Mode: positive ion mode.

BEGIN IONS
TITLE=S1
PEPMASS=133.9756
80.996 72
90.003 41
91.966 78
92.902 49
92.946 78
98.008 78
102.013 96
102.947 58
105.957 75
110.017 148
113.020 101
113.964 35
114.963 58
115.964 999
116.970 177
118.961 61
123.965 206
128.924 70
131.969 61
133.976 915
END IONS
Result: Likely inorganic or metal-containing ion. Retention time: 14.7 min.

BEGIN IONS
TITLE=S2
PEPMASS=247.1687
120.065 29
124.037 31
124.088 999 C6H10N3+
125.091 173
137.990 51
149.091 49
166.095 53
177.008 35
206.105 40
206.131 31
227.113 36
247.168 323 C12H19N6+ precursor
END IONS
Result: Ion formula C12H19N6+; adduct and structure open. This scan alone may not settle the call. Retention time: 14.7 min.

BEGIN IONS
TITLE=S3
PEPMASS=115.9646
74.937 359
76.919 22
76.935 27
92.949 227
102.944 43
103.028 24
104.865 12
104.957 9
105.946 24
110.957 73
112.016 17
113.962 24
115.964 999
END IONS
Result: Likely inorganic or metal-containing ion. Retention time: 14.7 min.

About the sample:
Sample origin: Mus musculus
MS platform: maXis
Preparation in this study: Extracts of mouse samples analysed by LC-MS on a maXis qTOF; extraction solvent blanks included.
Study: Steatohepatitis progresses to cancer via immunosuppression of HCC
